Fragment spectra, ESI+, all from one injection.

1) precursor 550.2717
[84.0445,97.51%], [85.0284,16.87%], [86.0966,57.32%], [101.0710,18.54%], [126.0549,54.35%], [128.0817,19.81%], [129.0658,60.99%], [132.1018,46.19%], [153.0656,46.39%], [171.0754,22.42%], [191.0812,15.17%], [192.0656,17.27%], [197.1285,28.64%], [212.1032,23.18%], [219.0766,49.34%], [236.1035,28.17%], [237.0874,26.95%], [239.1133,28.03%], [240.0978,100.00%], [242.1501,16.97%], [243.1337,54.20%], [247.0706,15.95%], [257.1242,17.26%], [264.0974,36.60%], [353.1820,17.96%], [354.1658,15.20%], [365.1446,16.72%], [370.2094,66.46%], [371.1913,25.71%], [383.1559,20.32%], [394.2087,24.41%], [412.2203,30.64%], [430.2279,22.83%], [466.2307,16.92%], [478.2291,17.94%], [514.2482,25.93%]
Likely formula C22H39N5O11 ([M+H]+, ion C22H40N5O11+). RT 94 s.
Fragment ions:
84.0445 C4H6NO+
85.0284 C4H5O2+
86.0966 C5H12N+
101.0710 C4H9N2O+
126.0549 C6H8NO2+
128.0817 C5H10N3O+
129.0658 C5H9N2O2+
132.1018 C6H14NO2+
153.0656 C7H9N2O2+
171.0754 C7H11N2O3+
191.0812 C10H11N2O2+
192.0656 C10H10NO3+
197.1285 C10H17N2O2+
212.1032 C9H14N3O3+
219.0766 C11H11N2O3+
236.1035 C11H14N3O3+
237.0874 C11H13N2O4+
240.0978 C10H14N3O4+
242.1501 C11H20N3O3+
243.1337 C11H19N2O4+
247.0706 C12H11N2O4+
264.0974 C12H14N3O4+
354.1658 C16H24N3O6+
365.1446 C15H25O10+
370.2094 C16H28N5O5+
383.1559 C15H27O11+
394.2087 C17H32NO9+
514.2482 C22H36N5O9+

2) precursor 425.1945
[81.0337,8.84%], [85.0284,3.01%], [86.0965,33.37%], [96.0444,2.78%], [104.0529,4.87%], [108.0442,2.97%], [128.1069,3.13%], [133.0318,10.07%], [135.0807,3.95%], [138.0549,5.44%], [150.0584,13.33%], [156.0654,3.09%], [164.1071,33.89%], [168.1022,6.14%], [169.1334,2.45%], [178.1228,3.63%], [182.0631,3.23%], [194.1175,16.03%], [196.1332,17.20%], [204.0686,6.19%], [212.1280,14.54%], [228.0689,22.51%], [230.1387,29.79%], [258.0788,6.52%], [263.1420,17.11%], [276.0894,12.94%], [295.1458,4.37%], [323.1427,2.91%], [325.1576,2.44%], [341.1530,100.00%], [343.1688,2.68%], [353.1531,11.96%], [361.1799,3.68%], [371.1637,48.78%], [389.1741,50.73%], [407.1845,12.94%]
Ion formula probably C17H33N2O8S+. RT 100 s.
Fragment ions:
81.0337 C5H5O+
86.0965 C5H12N+
104.0529 C4H10NS+
133.0318 C5H9O2S+
138.0549 C7H8NO2+
150.0584 C5H12NO2S+
164.1071 C10H14NO+
168.1022 C9H14NO2+
194.1175 C11H16NO2+
196.1332 C11H18NO2+
204.0686 C8H14NO3S+
212.1280 C11H18NO3+
228.0689 C10H14NO3S+
230.1387 C11H20NO4+
263.1420 C11H23N2O3S+
276.0894 C11H18NO5S+
295.1458 C15H23N2O2S+
341.1530 C16H25N2O4S+
353.1531 C17H25N2O4S+
371.1637 C17H27N2O5S+
389.1741 C17H29N2O6S+
407.1845 C17H31N2O7S+

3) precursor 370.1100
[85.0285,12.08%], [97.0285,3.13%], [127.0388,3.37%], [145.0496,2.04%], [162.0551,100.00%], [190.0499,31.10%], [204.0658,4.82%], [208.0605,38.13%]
Likely formula C16H19NO9 ([M+H]+, ion C16H20NO9+). This scan alone may not settle the call. RT 98 s.
Chance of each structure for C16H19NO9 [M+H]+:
7-hydroxy-2-oxindole-3-acetic acid beta-glucoside, O=C(O)CC1C(=O)Nc2c(OC3OC(CO)C(O)C(O)C3O)cccc21 12%
not listed 88%
Fragment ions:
85.0285 C4H5O2+
162.0551 C9H8NO2+
190.0499 C10H8NO3+
204.0658 C11H10NO3+
208.0605 C10H10NO4+

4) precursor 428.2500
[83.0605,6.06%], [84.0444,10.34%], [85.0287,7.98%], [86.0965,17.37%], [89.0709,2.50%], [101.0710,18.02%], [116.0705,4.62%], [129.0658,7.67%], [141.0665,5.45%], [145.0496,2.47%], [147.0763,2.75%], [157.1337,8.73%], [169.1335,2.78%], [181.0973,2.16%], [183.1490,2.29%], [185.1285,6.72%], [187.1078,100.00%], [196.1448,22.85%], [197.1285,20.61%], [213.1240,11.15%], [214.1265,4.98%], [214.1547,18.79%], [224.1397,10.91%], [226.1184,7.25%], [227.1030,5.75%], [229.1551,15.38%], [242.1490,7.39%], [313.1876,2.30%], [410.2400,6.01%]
Likely formula C19H33N5O6 ([M+H]+, ion C19H34N5O6+). RT 99 s.
Fragment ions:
83.0605 C4H7N2+
84.0444 C4H6NO+
85.0287 C4H5O2+
86.0965 C5H12N+
101.0710 C4H9N2O+
116.0705 C5H10NO2+
129.0658 C5H9N2O2+
141.0665 C6H9N2O2+
157.1337 C8H17N2O+
185.1285 C9H17N2O2+
187.1078 C8H15N2O3+
196.1448 C10H18N3O+
197.1285 C10H17N2O2+
213.1240 C10H17N2O3+
214.1547 C10H20N3O2+
224.1397 C11H18N3O2+
226.1184 C10H16N3O3+
227.1030 C10H15N2O4+
229.1551 C11H21N2O3+
242.1490 C11H20N3O3+
410.2400 C19H32N5O5+

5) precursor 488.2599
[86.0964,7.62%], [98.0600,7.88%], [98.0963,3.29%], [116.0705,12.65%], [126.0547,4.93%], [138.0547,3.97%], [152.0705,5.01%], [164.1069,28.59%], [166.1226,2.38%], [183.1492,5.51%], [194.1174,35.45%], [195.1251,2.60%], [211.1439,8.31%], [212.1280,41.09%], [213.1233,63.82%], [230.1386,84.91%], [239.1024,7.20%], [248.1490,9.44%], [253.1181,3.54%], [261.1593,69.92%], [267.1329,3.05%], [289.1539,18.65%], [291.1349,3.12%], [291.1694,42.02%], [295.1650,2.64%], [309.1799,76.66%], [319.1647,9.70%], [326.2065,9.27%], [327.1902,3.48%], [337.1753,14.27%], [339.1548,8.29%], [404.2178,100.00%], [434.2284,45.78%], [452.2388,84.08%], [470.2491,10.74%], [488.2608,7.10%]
Likely formula C22H37N3O9 ([M+H]+, ion C22H38N3O9+). RT 101 s.
Chance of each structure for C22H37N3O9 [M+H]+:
CC(C)CC(NCC(=O)C(O)C(O)C(O)CO)C(=O)N1CCCC1C(=O)N1CCCC1C(=O)O (in silico) 9%
CCC(C)C(NCC(=O)C(O)C(O)C(O)CO)C(=O)N1CCCC1C(=O)N1CCCC1C(=O)O (in silico) 5%
not listed 86%
Fragment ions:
86.0964 C5H12N+
98.0600 C5H8NO+
116.0705 C5H10NO2+
126.0547 C6H8NO2+
152.0705 C8H10NO2+
164.1069 C10H14NO+
183.1492 C10H19N2O+
194.1174 C11H16NO2+
211.1439 C11H19N2O2+
212.1280 C11H18NO3+
213.1233 C10H17N2O3+
230.1386 C11H20NO4+
239.1024 C11H15N2O4+
248.1490 C11H22NO5+
261.1593 C15H21N2O2+
291.1694 C16H23N2O3+
309.1799 C16H25N2O4+
326.2065 C16H28N3O4+
337.1753 C17H25N2O5+
339.1548 C16H23N2O6+
404.2178 C21H30N3O5+
434.2284 C22H32N3O6+
452.2388 C22H34N3O7+
470.2491 C22H36N3O8+
488.2608 C22H38N3O9+ (precursor)

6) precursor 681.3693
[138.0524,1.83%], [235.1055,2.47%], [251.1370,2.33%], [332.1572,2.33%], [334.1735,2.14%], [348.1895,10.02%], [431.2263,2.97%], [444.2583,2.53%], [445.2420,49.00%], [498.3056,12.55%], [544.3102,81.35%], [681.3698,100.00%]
Ion formula probably C32H50N8NaO7+. RT 101 s.
Chance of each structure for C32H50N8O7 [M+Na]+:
CCC(C)C(N)C(=O)N1CCCC1C(=O)N1CCCC1C(=O)N1CCCC1C(=O)NC(C(=O)NC(Cc1cnc[nH]1)C(=O)O)C(C)C (in silico) 8%
CC(C)CC(N)C(=O)N1CCCC1C(=O)N1CCCC1C(=O)N1CCCC1C(=O)NC(C(=O)NC(Cc1cnc[nH]1)C(=O)O)C(C)C (in silico) 6%
not listed 86%

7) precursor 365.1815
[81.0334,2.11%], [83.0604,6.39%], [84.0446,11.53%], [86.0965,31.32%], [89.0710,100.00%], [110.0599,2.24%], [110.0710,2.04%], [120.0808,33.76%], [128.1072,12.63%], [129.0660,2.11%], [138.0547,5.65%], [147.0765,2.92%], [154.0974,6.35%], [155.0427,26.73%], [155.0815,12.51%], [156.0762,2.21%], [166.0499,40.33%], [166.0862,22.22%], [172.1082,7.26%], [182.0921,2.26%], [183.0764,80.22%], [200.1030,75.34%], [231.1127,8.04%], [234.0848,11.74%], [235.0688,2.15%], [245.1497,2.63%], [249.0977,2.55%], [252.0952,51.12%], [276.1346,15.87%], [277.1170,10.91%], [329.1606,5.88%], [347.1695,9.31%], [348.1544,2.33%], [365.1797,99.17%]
Likely formula C17H24N4O5 ([M+H]+, ion C17H25N4O5+). RT 100 s.
Chance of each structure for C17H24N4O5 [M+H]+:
Ala-Gln-Phe, CC(N)C(=O)NC(CCC(N)=O)C(=O)NC(Cc1ccccc1)C(=O)O 49%
not listed 51%
Fragment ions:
83.0604 C4H7N2+
84.0446 C4H6NO+
86.0965 C5H12N+
89.0710 C3H9N2O+
120.0808 C8H10N+
128.1072 C7H14NO+
138.0547 C7H8NO2+
154.0974 C7H12N3O+
155.0815 C7H11N2O2+
166.0499 C8H8NO3+
166.0862 C9H12NO2+
172.1082 C7H14N3O2+
183.0764 C8H11N2O3+
200.1030 C8H14N3O3+
231.1127 C13H15N2O2+
276.1346 C14H18N3O3+
277.1170 C14H17N2O4+
329.1606 C17H21N4O3+
347.1695 C17H23N4O4+
365.1797 C17H25N4O5+ (precursor)

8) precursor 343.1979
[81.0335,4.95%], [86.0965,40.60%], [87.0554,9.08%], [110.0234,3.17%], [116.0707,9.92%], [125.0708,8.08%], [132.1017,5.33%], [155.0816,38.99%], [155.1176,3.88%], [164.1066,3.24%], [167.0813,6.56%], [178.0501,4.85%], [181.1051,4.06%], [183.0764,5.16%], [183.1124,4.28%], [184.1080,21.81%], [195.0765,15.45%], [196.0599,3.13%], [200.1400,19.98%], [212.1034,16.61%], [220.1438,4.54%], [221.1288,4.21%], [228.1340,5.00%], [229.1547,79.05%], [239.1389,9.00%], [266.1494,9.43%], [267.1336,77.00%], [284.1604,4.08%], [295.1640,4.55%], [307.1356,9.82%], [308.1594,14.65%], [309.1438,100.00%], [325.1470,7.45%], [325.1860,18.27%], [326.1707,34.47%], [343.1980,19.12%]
Ion formula probably C15H27N4O5+. RT 100 s.
Fragment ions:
81.0335 C5H5O+
86.0965 C5H12N+
87.0554 C3H7N2O+
116.0707 C5H10NO2+
125.0708 C6H9N2O+
132.1017 C6H14NO2+
155.0816 C7H11N2O2+
167.0813 C8H11N2O2+
178.0501 C9H8NO3+
183.0764 C8H11N2O3+
183.1124 C9H15N2O2+
184.1080 C8H14N3O2+
195.0765 C9H11N2O3+
200.1400 C9H18N3O2+
212.1034 C9H14N3O3+
220.1438 C12H18N3O+
221.1288 C12H17N2O2+
228.1340 C10H18N3O3+
229.1547 C11H21N2O3+
239.1389 C12H19N2O3+
266.1494 C13H20N3O3+
267.1336 C13H19N2O4+
284.1604 C13H22N3O4+
308.1594 C15H22N3O4+
325.1860 C15H25N4O4+
326.1707 C15H24N3O5+
343.1980 C15H27N4O5+ (precursor)

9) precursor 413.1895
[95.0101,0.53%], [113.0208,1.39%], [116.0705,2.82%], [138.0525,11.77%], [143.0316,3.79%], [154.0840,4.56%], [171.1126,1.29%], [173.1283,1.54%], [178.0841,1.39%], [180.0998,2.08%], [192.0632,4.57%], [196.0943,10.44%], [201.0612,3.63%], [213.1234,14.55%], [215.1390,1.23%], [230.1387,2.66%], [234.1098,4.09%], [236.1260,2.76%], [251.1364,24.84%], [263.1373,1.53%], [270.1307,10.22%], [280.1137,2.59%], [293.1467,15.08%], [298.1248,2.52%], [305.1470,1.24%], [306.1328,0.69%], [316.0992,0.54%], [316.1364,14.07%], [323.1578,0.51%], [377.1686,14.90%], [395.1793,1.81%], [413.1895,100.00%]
Ion formula probably C17H30N2NaO8+. RT 94 s.
Fragment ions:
113.0208 C3H6NaO3+
116.0705 C5H10NO2+
138.0525 C5H9NNaO2+
143.0316 C4H8NaO4+
154.0840 C6H13NNaO2+
171.1126 C8H15N2O2+
173.1283 C8H17N2O2+
178.0841 C8H13NNaO2+
180.0998 C8H15NNaO2+
192.0632 C8H11NNaO3+
196.0943 C8H15NNaO3+
201.0612 C5H13O8+
230.1387 C11H20NO4+
234.1098 C11H17NNaO3+
236.1260 C11H19NNaO3+
251.1364 C11H20N2NaO3+
270.1307 C11H21NNaO5+
280.1137 C12H19NNaO5+
293.1467 C13H22N2NaO4+
298.1248 C12H21NNaO6+
305.1470 C14H22N2NaO4+
316.1364 C12H23NNaO7+
395.1793 C17H28N2NaO7+
413.1895 C17H30N2NaO8+ (precursor)

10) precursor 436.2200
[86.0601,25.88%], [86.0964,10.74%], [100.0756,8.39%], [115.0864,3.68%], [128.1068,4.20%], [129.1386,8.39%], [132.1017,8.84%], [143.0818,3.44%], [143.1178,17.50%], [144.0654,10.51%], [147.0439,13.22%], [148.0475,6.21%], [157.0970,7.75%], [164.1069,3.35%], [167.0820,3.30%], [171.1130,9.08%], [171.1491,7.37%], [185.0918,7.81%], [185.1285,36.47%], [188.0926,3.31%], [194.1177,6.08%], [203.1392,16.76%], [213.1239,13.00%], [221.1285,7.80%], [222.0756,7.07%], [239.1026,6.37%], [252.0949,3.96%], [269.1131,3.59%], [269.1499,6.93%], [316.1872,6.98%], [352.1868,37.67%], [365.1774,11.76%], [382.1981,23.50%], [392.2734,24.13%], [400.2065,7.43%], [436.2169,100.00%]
Fragments with one fitting formula: 144.0654 C6H10NO3+, 129.1386 C7H17N2+, 115.0864 C5H11N2O+, 86.0964 C5H12N+, 86.0601 C4H8NO+. Possible markers: 86.0964 (leucine or isoleucine immonium). RT 96 s.

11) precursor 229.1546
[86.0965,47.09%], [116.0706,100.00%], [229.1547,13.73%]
Composition C11H21N2O3+; not identified further. Class: Carboxylic acids and derivatives. May be an in-source fragment. RT 93 s.
Fragment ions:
86.0965 C5H12N+
116.0706 C5H10NO2+
229.1547 C11H21N2O3+ (precursor)

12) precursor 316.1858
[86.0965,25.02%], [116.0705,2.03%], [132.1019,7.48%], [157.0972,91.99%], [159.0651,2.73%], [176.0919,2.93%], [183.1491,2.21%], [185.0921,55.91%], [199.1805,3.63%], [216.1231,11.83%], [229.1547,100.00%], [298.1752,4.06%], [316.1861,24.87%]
Likely formula C14H25N3O5 ([M+H]+, ion C14H26N3O5+). RT 96 s.
Chance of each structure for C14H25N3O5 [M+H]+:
Ser-Pro-Ile, CCC(C)C(NC(=O)C1CCCN1C(=O)C(N)CO)C(=O)O 30%
Ser-Pro-Leu, CC(C)CC(NC(=O)C1CCCN1C(=O)C(N)CO)C(=O)O 21%
not listed 49%
Fragment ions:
86.0965 C5H12N+
132.1019 C6H14NO2+
157.0972 C7H13N2O2+
185.0921 C8H13N2O3+
216.1231 C10H18NO4+
229.1547 C11H21N2O3+
298.1752 C14H24N3O4+
316.1861 C14H26N3O5+ (precursor)

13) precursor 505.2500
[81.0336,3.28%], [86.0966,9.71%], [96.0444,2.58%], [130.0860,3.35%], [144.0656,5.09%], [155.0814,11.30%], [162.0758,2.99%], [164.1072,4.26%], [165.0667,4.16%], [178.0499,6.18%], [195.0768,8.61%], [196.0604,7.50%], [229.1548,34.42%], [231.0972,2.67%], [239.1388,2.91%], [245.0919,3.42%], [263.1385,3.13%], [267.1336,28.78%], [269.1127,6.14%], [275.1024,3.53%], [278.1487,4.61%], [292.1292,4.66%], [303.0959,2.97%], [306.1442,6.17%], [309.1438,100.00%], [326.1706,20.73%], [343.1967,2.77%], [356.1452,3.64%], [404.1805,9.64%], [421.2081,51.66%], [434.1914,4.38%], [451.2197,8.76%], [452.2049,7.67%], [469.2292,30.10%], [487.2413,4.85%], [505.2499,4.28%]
Ion formula probably C21H37N4O10+. RT 93 s.
Fragment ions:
86.0966 C5H12N+
144.0656 C6H10NO3+
155.0814 C7H11N2O2+
164.1072 C10H14NO+
165.0667 C8H9N2O2+
178.0499 C9H8NO3+
195.0768 C9H11N2O3+
196.0604 C9H10NO4+
229.1548 C11H21N2O3+
267.1336 C13H19N2O4+
269.1127 C12H17N2O5+
278.1487 C14H20N3O3+
309.1438 C15H21N2O5+
326.1706 C15H24N3O5+
404.1805 C20H26N3O6+
434.1914 C21H28N3O7+
451.2197 C21H31N4O7+
452.2049 C21H30N3O8+
469.2292 C21H33N4O8+
487.2413 C21H35N4O9+
505.2499 C21H37N4O10+ (precursor)

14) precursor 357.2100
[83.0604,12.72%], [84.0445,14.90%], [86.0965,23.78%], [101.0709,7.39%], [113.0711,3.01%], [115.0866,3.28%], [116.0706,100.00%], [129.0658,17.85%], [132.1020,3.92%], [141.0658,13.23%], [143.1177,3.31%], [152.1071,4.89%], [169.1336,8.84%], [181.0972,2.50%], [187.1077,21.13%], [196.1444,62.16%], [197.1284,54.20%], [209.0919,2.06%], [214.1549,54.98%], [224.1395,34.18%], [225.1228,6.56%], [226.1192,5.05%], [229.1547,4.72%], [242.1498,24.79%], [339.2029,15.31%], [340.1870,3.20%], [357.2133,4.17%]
Likely formula C16H28N4O5 ([M+H]+, ion C16H29N4O5+). RT 102 s.
Fragment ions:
83.0604 C4H7N2+
84.0445 C4H6NO+
86.0965 C5H12N+
101.0709 C4H9N2O+
116.0706 C5H10NO2+
129.0658 C5H9N2O2+
141.0658 C6H9N2O2+
152.1071 C9H14NO+
169.1336 C9H17N2O+
187.1077 C8H15N2O3+
196.1444 C10H18N3O+
197.1284 C10H17N2O2+
214.1549 C10H20N3O2+
224.1395 C11H18N3O2+
225.1228 C11H17N2O3+
226.1192 C10H16N3O3+
229.1547 C11H21N2O3+
242.1498 C11H20N3O3+
339.2029 C16H27N4O4+
357.2133 C16H29N4O5+ (precursor)

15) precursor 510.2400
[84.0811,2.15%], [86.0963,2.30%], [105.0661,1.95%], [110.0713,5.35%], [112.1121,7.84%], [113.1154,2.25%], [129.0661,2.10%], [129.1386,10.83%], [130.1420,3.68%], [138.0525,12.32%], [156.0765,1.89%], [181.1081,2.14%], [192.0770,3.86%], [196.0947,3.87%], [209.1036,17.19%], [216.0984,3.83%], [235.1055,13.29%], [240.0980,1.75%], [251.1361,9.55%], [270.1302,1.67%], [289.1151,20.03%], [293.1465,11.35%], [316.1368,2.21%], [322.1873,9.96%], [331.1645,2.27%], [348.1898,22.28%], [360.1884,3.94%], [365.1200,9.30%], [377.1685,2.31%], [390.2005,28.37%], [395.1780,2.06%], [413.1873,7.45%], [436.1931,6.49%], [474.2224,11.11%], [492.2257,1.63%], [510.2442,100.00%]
Likely formula C22H37N3O9 ([M+Na]+, ion C22H37N3NaO9+). RT 98 s.
Chance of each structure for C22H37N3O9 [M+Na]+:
CC(C)CC(NCC(=O)C(O)C(O)C(O)CO)C(=O)N1CCCC1C(=O)N1CCCC1C(=O)O (in silico) 12%
CCC(C)C(NCC(=O)C(O)C(O)C(O)CO)C(=O)N1CCCC1C(=O)N1CCCC1C(=O)O (in silico) 6%
not listed 82%
Fragment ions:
84.0811 C5H10N+
86.0963 C5H12N+
105.0661 C3H9N2O2+
110.0713 C5H8N3+
112.1121 C7H14N+
129.0661 C5H9N2O2+
129.1386 C7H17N2+
138.0525 C5H9NNaO2+
156.0765 C6H10N3O2+
181.1081 C7H17O5+
196.0947 C8H15NNaO3+
209.1036 C12H14N2Na+
235.1055 C10H16N2NaO3+
251.1361 C11H20N2NaO3+
289.1151 C13H18N2NaO4+
293.1465 C13H22N2NaO4+
322.1873 C14H28NO7+
348.1898 C16H27N3NaO4+
360.1884 C17H27N3NaO4+
365.1200 C16H22NaO8+
395.1780 C17H28N2NaO7+
413.1873 C17H30N2NaO8+
436.1931 C20H31NNaO8+
510.2442 C22H37N3NaO9+ (precursor)

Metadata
Sample origin: Zea mays, Bacillus subtilis
Acquired on: Q-Exactive
Study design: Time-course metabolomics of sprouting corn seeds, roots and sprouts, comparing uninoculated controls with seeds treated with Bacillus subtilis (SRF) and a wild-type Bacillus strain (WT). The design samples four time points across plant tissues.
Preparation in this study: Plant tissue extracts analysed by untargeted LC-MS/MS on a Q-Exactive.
Material: seed
Time: time point T1
Data set: Corn Time Laps II
MassIVE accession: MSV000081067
